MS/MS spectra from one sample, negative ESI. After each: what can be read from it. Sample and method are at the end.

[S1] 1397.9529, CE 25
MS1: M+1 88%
78.958;35.3 96.969;4.2 152.995;58.4[C3H6O5P-] 253.218;100.0[C16H29O2-] 255.234;3.6 279.234;58.1[C18H31O2-] 281.250;37.7[C18H33O2-] 389.211;33.1[C19H34O6P-] 407.222;11.8[C19H36O7P-] 415.227;20.5[C21H36O6P-] 417.242;7.9[C21H38O6P-] 433.238;7.8[C21H38O7P-] 643.437;8.8 669.453;17.8 671.469;14.4 697.484;8.2 1397.956;14.4[precursor]
Assignment: Tentatively the lipid CL 68:5 (C77H140O17P2, [M-H]-). This scan alone may not settle the call. Confidence 0.50. Elutes at 967 s.

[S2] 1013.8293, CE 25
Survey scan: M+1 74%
80.888;29.6 281.251;32.1 283.264;58.5[C18H35O2-] 301.950;100.0 669.537;81.2[C38H74N2O5P-] 953.800;61.6[C57H110O8P- loss of CH4N2O]
Assignment: Ion formula probably C58H114N2O9P-. Class: Sphingolipids. This scan alone may not settle the call. Confidence 0.87. Elutes at 969 s.

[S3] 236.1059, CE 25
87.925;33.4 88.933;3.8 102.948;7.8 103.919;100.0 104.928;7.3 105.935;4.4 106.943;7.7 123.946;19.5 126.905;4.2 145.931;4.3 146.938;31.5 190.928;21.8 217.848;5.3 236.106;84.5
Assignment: Reads as inorganic or metal-containing ion. Confidence 0.80. The spectrum may be mixed. Elutes at 957 s.

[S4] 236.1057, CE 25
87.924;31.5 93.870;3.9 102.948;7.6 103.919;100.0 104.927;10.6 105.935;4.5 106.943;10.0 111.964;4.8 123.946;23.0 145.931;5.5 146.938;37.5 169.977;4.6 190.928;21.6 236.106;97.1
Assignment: Reads as inorganic or metal-containing ion. Confidence 0.80. The spectrum may be mixed. Elutes at 964 s.

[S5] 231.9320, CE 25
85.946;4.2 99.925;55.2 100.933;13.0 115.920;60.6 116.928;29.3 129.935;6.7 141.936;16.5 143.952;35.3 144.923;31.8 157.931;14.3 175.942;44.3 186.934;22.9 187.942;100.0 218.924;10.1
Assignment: Reads as inorganic or metal-containing ion. Confidence 0.80. Elutes at 961 s.

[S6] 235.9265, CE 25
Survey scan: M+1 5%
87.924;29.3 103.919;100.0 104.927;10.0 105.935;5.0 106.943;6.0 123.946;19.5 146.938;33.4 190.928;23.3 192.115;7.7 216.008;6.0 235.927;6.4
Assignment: Reads as inorganic or metal-containing ion. Confidence 0.80. Elutes at 964 s.

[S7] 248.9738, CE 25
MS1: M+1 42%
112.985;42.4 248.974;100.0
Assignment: Reads as inorganic or metal-containing ion. This scan alone may not settle the call. Confidence 0.78. Elutes at 970 s.

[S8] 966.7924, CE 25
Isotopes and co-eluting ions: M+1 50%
78.958;9.2 168.042;8.2 253.218;7.3[C16H29O2-] 255.234;10.1[C16H31O2-] 281.249;100.0[C18H33O2-] 966.794;54.6[precursor]
Assignment: Tentatively CCCCCCCCC=CCCCCCCCC(=O)OC(COC=CCCCCCCCCCCCCCCCCCC)COP(=O)(O)OCCNC(=O)CCCCCCCCCCCCC or a related isomer (C57H110NO8P, [M-H]-). Class: Glycerophospholipids. Confidence 0.52. Elutes at 959 s.
Ranked candidates for C57H110NO8P [M-H]-: 0.15 CCCCCCCCC=CCCCCCCCC(=O)OC(COC=CCCCCCCCCCCCCCC)COP(=O)(O)OCCNC(=O)CCCCCCCCCCCCCCCCC; 0.07 CCCCCCC=CCCCCCCCCCC(=O)OC(COC=CCCCCCCCCCCCCCCCC)COP(=O)(O)OCCNC(=O)CCCCCCCCCCCCCCC; 0.03 CCCCCCCCC=CCCCCCCCC(=O)OC(COC=CCCCCCCCCCCCCCCCCCC)COP(=O)(O)OCCNC(=O)CCCCCCCCCCCCC; 0.75 not listed

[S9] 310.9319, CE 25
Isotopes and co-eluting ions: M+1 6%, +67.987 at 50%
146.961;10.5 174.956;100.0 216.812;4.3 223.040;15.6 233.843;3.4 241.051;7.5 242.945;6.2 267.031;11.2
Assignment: Reads as inorganic or metal-containing ion. This scan alone may not settle the call. Confidence 0.78. Elutes at 964 s.

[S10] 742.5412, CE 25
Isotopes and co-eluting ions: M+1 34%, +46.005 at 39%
198.958;12.3 214.249;12.2 215.990;11.4 217.861;16.2 241.988;10.9 253.217;14.6[C16H29O2-] 281.249;100.0[C18H33O2-] 306.717;11.9 312.773;12.4
Assignment: Likely formula C41H78NO8P ([M-H]-, ion C41H77NO8P-). Class: Glycerophospholipids. Confidence 0.74. Elutes at 970 s.

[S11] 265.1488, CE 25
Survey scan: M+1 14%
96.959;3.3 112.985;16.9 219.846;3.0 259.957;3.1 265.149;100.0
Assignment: Ion formula probably C12H25O4S-. Elutes at 957 s.

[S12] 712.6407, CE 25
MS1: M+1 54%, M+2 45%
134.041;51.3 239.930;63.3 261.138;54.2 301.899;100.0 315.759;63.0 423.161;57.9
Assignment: Ion formula probably C44H87ClNO3-. This ion alone may not settle the call. Some main peaks are unassigned, so the spectrum may be mixed. Elutes at 959 s.

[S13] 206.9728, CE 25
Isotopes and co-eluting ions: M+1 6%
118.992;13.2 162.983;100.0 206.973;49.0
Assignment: Reads as inorganic or metal-containing ion. Confidence 0.80. Elutes at 965 s.

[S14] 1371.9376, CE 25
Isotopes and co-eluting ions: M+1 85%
78.958;24.8 96.969;3.5 152.995;40.7[C3H6O5P-] 227.202;5.3[C14H27O2-] 253.218;100.0[C16H29O2-] 255.234;6.7[C16H31O2-] 279.234;9.8[C18H31O2-] 281.250;23.8[C18H33O2-] 389.212;31.7[C19H34O6P-] 407.222;12.8[C19H36O7P-] 415.230;4.2[C28H31O3-] 417.242;5.7[C21H38O6P-] 643.437;16.7 671.469;13.2 1371.940;11.8[precursor]
Assignment: Ion formula probably C75H137O17P2-. Confidence 0.61. Elutes at 966 s.

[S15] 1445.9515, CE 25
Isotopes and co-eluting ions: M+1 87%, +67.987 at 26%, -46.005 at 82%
78.958;16.7 152.995;49.7 216.116;4.3 253.218;93.1[C16H29O2-] 254.945;5.8[C3H6NaO8P2-] 277.218;8.6[C18H29O2-] 279.234;100.0[C18H31O2-] 279.268;7.4[C17H36NaO-] 281.250;61.2[C18H33O2-] 305.249;9.0[C20H33O2-] 389.216;12.5 415.228;19.4[C28H31O3-] 417.242;7.9 827.427;14.1 829.447;8.3 853.448;13.6 855.458;8.9 1445.948;56.2[precursor]
Assignment: Ion formula probably C79H140NaO17P2-. This ion alone may not settle the call. Confidence 0.71. Elutes at 971 s.

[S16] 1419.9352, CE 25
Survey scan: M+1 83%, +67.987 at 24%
78.958;11.3 152.995;33.3 253.218;100.0[C16H29O2-] 254.945;4.1[C3H6NaO8P2-] 279.234;55.6[C18H31O2-] 281.250;38.2[C18H33O2-] 301.953;3.4 389.212;24.4 415.229;9.6[C28H31O3-] 417.244;5.4 801.418;8.8 827.433;15.4 829.447;15.3 855.460;7.5 1419.935;55.7[precursor]
Assignment: Tentatively the lipid CL 68:5 (C77H140O17P2, [M+Na-2H]-). This ion alone may not settle the call. Confidence 0.50. Elutes at 966 s.

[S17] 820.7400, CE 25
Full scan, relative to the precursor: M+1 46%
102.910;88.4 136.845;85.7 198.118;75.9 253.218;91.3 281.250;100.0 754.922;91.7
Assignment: Ion formula probably C51H98NO6-. This scan alone may not settle the call. Some main peaks are unassigned, so the spectrum may be mixed. Elutes at 970 s.

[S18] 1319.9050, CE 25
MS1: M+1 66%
152.995;66.1[C3H6O5P-] 158.831;53.8 167.890;59.6 227.203;77.8[C14H27O2-] 253.218;100.0[C16H29O2-] 255.234;94.6[C16H31O2-] 284.063;44.9 418.316;52.7 489.976;48.2 767.418;53.6 1181.867;50.1
Assignment: Probably CL 62:2, C71H134O17P2, as [M-H]-. This scan alone may not settle the call. Confidence 0.76. Elutes at 961 s.

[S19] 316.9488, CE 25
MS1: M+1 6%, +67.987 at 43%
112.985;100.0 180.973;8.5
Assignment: Reads as inorganic or metal-containing ion. Confidence 0.65. Elutes at 966 s.

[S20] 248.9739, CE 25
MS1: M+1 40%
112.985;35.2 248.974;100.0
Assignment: Reads as inorganic or metal-containing ion. This scan alone may not settle the call. Confidence 0.78. Elutes at 957 s.

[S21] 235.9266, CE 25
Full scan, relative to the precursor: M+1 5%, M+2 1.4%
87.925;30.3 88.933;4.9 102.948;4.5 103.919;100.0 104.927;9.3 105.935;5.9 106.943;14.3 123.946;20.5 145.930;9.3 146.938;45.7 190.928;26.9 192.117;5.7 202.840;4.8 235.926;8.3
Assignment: Reads as inorganic or metal-containing ion. Confidence 0.80. Elutes at 971 s.

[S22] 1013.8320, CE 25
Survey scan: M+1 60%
119.964;23.8 168.043;25.6[C4H11NO4P-] 281.250;67.6[C18H33O2-] 671.548;61.1 953.807;100.0[C56H110N2O7P- loss of C2H4O2]
Assignment: Likely formula C57H113N2O7P ([M+HCOO]-, ion C58H114N2O9P-). Class: Sphingolipids. This scan alone may not settle the call. Confidence 0.83. Elutes at 961 s.
Ranked candidates for C57H113N2O7P [M+HCOO]-: 0.19 CCCCCCCCCCCCCC=CC(OC(=O)CCCCCCCCCCCCCCCCC)C(COP(=O)([O-])OCC[N+](C)(C)C)NC(=O)CCCCCCCCCCCCCCC; 0.09 CCCCCCCCCCCC=CC(OC(=O)CCCCCCCCCCCCCCCCC)C(COP(=O)([O-])OCC[N+](C)(C)C)NC(=O)CCCCCCCCCCCCCCCCC; 0.03 CCCCCCCCCCCCC=CC(OC(=O)CCCCCCCCCCCCCCCCC)C(COP(=O)([O-])OCC[N+](C)(C)C)NC(=O)CCCCCCCCCCCCCCCC; 0.69 not listed

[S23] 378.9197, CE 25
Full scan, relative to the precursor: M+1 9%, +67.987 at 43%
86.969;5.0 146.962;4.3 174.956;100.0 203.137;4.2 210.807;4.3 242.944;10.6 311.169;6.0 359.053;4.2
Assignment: Reads as inorganic or metal-containing ion. Confidence 0.80. Elutes at 968 s.

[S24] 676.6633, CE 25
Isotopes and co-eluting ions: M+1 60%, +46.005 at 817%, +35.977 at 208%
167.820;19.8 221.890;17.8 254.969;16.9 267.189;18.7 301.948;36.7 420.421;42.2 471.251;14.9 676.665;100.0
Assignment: Tentatively the lipid Cer 44:1;O2 (C44H87NO3, [M-H]-). Elutes at 961 s.

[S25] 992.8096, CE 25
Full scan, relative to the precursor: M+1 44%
279.232;24.6 281.249;100.0[C18H33O2-] 726.148;16.8 992.811;45.5[precursor]
Assignment: Ion formula probably C59H111NO8P-. Confidence 0.67. Elutes at 962 s.

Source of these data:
Organism: Homo sapiens
Instrument: ABI Sciex 6600 TripleTOF
Material: Cultured cells
Genotype: wild type
Strain: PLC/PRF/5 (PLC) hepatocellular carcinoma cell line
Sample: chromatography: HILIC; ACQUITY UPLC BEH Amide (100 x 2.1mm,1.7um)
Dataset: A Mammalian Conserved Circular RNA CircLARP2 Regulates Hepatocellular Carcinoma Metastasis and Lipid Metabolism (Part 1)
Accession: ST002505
